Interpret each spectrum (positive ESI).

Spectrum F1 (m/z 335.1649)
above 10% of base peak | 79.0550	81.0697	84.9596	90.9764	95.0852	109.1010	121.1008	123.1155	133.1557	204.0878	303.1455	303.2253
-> Not annotated. RT 15.6 min.

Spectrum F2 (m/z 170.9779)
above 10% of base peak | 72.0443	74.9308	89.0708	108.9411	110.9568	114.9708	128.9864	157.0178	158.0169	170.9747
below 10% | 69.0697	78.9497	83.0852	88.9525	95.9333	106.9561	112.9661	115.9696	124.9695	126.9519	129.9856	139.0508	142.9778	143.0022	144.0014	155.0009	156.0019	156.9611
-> Precursor loses C2H4O2 to 110.9568. RT 15.6 min.

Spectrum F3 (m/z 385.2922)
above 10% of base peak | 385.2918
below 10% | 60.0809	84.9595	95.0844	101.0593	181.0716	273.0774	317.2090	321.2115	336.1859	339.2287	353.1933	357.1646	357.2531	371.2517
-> Composition C20H42NaO5+; not identified further. Another ion of the same compound would help confirm this. RT 15.6 min.

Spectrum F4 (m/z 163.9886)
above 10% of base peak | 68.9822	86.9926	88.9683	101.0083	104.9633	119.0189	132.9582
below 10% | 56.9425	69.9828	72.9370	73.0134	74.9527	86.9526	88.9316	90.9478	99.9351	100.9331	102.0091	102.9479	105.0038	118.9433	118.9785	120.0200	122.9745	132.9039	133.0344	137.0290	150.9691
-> Reads as inorganic or metal-containing ion. RT 15.6 min.

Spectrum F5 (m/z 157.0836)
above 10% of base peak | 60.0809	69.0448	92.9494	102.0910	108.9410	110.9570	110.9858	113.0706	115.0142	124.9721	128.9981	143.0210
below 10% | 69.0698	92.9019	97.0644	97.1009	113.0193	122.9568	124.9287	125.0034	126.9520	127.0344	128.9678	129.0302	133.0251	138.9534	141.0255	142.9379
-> No confident match or formula. RT 15.6 min.

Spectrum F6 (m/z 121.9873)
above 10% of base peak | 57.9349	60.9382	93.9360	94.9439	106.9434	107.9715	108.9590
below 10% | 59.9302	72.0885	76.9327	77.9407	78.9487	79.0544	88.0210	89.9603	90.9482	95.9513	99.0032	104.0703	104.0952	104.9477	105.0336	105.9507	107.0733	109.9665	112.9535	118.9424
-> Reads as inorganic or metal-containing ion. RT 15.6 min.

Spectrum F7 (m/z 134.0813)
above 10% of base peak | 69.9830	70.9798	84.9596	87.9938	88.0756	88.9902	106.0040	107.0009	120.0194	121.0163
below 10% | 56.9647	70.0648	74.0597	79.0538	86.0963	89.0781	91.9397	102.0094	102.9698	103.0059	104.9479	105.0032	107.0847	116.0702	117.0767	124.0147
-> Likely formula C5H11NO3 ([M+H]+, ion C5H12NO3+). Much of the strong signal is not assigned to this ion. RT 15.6 min.

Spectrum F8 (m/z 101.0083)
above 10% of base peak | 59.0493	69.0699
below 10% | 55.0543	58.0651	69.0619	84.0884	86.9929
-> Not annotated. RT 15.7 min.

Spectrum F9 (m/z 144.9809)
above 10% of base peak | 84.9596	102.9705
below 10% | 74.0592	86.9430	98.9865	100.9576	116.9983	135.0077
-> Reads as inorganic or metal-containing ion. RT 15.7 min.

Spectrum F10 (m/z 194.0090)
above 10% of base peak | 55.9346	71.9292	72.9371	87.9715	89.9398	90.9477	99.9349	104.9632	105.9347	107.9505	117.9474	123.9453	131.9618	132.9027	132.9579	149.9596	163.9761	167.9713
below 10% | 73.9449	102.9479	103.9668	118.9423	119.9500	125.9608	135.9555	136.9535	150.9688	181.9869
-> Reads as inorganic or metal-containing ion. RT 15.7 min.

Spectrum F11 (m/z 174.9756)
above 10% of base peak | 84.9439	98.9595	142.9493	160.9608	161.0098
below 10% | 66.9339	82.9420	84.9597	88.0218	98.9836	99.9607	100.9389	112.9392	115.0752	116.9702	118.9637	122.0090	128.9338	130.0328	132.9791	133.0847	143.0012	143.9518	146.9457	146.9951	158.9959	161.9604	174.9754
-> Reads as inorganic or metal-containing ion. RT 15.7 min.

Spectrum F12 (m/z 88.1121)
above 10% of base peak | 60.0810 [C3H10N+ loss of C2H4]	88.1120 [precursor]
below 10% | 55.0542	55.9457	56.0498	56.0578	57.0336	58.0653 [C3H8N+ loss of C2H6]	70.0651	70.0729	71.0125	72.0442	72.9981
-> Likely formula C5H13N ([M+H]+, ion C5H14N+). Class: Organonitrogen compounds. RT 15.7 min.
Candidates for C5H13N [M+H]+, with the chance of each: N-ethylpropan-1-amine, CCCNCC: 0.19; N,N-Diethylmethylamine, CCN(C)CC: 0.10; N-ethylpropan-2-amine, CCNC(C)C: 0.04; Isoamylamine, CC(C)CCN: 0.04; Pentylamine, CCCCCN: 0.04; not listed: 0.59

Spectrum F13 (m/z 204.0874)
above 10% of base peak | 55.0545 [C4H7+]	57.0701 [C4H9+]	72.0808 [C4H10N+]	86.0964 [C5H12N+]	88.0214 [C3H6NS+]	89.0419 [C4H9S+]	96.9627	116.0530 [C5H10NS+ loss of C4H8S]	128.1431 [C8H18N+ loss of CS2]	130.0686 [C6H12NS+ loss of C3H6S]	140.9523	148.0251 [C5H10NS2+ loss of C4H8]	148.0790	158.9630	172.9790	204.0875 [precursor]
below 10% | 59.9905 [CH2NS+]	84.9600	87.0257 [C4H7S+]	90.9765	110.9408	112.9562	118.0676 [C5H12NS+ loss of C4H6S]	128.9516	159.0133	172.1151 [C9H18NS+ loss of S]	175.9626	176.9722
-> Composition C9H18NS2+; not identified further. Another ion of the same compound would help confirm this. RT 15.7 min.

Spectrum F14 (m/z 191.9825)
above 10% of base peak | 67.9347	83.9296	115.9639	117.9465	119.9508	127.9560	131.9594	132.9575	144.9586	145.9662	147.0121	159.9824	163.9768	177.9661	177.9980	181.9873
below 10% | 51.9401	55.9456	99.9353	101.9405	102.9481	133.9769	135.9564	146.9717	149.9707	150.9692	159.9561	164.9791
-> Reads as inorganic or metal-containing ion. RT 15.7 min.

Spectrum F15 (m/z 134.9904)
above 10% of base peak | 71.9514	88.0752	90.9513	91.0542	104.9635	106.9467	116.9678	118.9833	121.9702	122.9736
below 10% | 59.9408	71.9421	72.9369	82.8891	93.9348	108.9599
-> Reads as inorganic or metal-containing ion. RT 15.7 min.

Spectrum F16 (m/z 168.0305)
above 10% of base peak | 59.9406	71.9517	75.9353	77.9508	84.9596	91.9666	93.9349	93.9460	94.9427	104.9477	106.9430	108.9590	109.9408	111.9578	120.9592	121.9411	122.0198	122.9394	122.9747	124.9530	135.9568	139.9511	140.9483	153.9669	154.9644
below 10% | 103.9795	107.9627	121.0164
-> Reads as inorganic or metal-containing ion. RT 15.7 min.

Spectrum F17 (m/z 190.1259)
above 10% of base peak | 134.0631 [C5H12NOS+ loss of C4H8]	190.1257 [precursor]
below 10% | 56.9653	57.0701 [C4H9+]	78.0005 [CH4NOS+]	81.9350	84.9598	86.0963 [C5H12N+]	100.9901	119.0010	125.9284	126.9268	134.0967	143.9375	143.9723	144.9368	145.0164	148.0788 [C6H14NOS+ loss of C3H6]	157.9851	158.0118	158.0948	158.1550	161.9826	163.0268	176.0247	181.0393
-> Tentative composition C9H20NOS+. RT 15.7 min.

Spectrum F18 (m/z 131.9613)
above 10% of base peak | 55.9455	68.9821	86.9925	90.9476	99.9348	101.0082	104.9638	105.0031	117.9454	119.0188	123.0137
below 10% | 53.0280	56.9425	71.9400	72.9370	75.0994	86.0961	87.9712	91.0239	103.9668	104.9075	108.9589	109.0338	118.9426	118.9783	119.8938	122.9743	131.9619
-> Precursor loses CH4O to 99.9348. RT 15.7 min.

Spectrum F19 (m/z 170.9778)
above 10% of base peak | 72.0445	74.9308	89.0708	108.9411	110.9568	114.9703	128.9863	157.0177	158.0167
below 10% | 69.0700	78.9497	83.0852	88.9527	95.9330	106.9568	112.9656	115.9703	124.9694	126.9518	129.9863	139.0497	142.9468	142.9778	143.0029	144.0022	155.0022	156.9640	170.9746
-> Precursor loses C2H4O2 to 110.9568. RT 15.7 min.

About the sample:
Organism or sample type: Mus musculus
Acquired on: Q Exactive HF
Material: pancreatic islets
Dataset: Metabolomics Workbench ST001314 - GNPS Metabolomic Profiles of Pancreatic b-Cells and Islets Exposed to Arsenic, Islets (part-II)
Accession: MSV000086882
